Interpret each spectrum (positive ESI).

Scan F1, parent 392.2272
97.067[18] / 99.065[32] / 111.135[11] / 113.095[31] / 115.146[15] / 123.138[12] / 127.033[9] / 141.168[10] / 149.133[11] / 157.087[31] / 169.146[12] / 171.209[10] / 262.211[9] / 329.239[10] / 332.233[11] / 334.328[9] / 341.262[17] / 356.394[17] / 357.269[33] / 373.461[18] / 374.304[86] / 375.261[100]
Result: Tentative composition C18H34NO8+. This scan alone may not settle the call. Retention time: 296 s.

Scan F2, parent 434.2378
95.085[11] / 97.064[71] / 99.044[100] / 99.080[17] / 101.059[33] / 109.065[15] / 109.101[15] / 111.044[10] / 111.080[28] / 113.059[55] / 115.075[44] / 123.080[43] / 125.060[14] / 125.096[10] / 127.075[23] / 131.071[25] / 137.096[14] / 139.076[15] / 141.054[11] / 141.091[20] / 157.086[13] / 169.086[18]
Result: Tentative composition C20H36NO9+. Retention time: 297 s.
Peak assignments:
95.085: C7H11+
97.064: C6H9O+
99.044: C5H7O2+
99.080: C6H11O+
101.059: C5H9O2+
109.065: C7H9O+
109.101: C8H13+
111.044: C6H7O2+
111.080: C7H11O+
113.059: C6H9O2+
115.075: C6H11O2+
123.080: C8H11O+
125.060: C7H9O2+
125.096: C8H13O+
127.075: C7H11O2+
131.071: C6H11O3+
137.096: C9H13O+
139.076: C8H11O2+
141.054: C7H9O3+
141.091: C8H13O2+
157.086: C8H13O3+
169.086: C9H13O3+

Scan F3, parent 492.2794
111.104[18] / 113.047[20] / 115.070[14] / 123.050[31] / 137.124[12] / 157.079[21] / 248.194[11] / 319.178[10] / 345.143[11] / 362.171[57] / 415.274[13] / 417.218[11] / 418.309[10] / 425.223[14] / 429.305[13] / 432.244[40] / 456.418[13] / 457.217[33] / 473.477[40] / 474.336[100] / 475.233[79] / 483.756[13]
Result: Ion formula C23H42NO10+; adduct and structure open. This scan alone may not settle the call. Retention time: 300 s.

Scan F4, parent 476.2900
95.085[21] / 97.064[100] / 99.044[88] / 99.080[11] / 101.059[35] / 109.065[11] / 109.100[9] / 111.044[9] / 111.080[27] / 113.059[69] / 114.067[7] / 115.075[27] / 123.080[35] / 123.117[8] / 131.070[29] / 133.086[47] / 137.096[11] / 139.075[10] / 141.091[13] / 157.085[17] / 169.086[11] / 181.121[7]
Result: Formula candidates: C29H38N3O3+ (score 0.53, explains 93%). Top candidate: [M+H]+ of C29H37N3O3. Assuming C29H38N3O3+: fragment formulas: 181.121 C11H17O2+, 169.086 C9H13O3+, 157.085 C8H13O3+, 141.091 C8H13O2+, 139.075 C8H11O2+, 137.096 C9H13O+, 131.070 C6H11O3+, 123.117 C9H15+, 123.080 C8H11O+, 115.075 C6H11O2+, 113.059 C6H9O2+, 111.080 C7H11O+, 111.044 C6H7O2+, 109.100 C8H13+, 109.065 C7H9O+, 101.059 C5H9O2+, 99.080 C6H11O+, 99.044 C5H7O2+, 97.064 C6H9O+, 95.085 C7H11+. Retention time: 300 s.

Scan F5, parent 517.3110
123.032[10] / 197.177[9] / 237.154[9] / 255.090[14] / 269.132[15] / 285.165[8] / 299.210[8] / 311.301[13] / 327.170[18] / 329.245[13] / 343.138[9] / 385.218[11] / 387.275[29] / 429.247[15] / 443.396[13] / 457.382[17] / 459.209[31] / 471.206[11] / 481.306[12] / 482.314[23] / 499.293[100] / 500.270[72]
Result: Tentative composition C25H45N2O9+. This ion alone may not settle the call. Retention time: 301 s.

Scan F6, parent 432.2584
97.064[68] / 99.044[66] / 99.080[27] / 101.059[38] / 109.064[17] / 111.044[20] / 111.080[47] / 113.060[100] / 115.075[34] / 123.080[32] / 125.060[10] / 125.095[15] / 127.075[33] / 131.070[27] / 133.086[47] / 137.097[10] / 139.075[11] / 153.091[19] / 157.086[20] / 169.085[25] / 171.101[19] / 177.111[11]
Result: Likely formula C21H34O8 ([M+NH4]+, ion C21H38NO8+). This scan alone may not settle the call. Retention time: 301 s.
Peak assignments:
97.064: C6H9O+
99.044: C5H7O2+
99.080: C6H11O+
101.059: C5H9O2+
109.064: C7H9O+
111.044: C6H7O2+
111.080: C7H11O+
113.060: C6H9O2+
115.075: C6H11O2+
123.080: C8H11O+
125.060: C7H9O2+
125.095: C8H13O+
127.075: C7H11O2+
131.070: C6H11O3+
133.086: C6H13O3+
137.097: C9H13O+
139.075: C8H11O2+
153.091: C9H13O2+
157.086: C8H13O3+
169.085: C9H13O3+
171.101: C9H15O3+
177.111: C8H17O4+

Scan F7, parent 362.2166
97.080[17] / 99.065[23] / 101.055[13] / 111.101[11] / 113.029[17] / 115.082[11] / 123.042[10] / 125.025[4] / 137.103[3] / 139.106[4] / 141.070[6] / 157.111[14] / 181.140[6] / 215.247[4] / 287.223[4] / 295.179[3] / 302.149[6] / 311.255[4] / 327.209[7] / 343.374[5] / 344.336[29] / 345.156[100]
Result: Ion formula C17H32NO7+; adduct and structure open. This scan alone may not settle the call. Some main peaks are unassigned, so the spectrum may be mixed. Retention time: 304 s.

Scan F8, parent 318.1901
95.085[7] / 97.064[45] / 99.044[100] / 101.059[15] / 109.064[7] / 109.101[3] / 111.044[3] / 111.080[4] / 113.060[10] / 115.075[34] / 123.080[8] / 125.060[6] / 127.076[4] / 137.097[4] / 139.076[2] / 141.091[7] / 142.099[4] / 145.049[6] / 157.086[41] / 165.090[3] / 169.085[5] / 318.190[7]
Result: Likely formula C15H24O6 ([M+NH4]+, ion C15H28NO6+). Retention time: 305 s.
Peak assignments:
95.085: C7H11+
97.064: C6H9O+
99.044: C5H7O2+
101.059: C5H9O2+
109.064: C7H9O+
111.080: C7H11O+
113.060: C6H9O2+
115.075: C6H11O2+
123.080: C8H11O+
125.060: C7H9O2+
141.091: C8H13O2+
145.049: C6H9O4+
157.086: C8H13O3+
169.085: C9H13O3+
318.190: C15H28NO6+ precursor
Chance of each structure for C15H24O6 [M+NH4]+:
CC=COC1C(C2COC(C)(C)O2)OC2OC(C)(C)OC21: 0.11
something else: 0.89

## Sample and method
Instrument: LTQ Velos ETD
Method: LC-MS/MS lipidomics, positive mode
Run type: blank
Project: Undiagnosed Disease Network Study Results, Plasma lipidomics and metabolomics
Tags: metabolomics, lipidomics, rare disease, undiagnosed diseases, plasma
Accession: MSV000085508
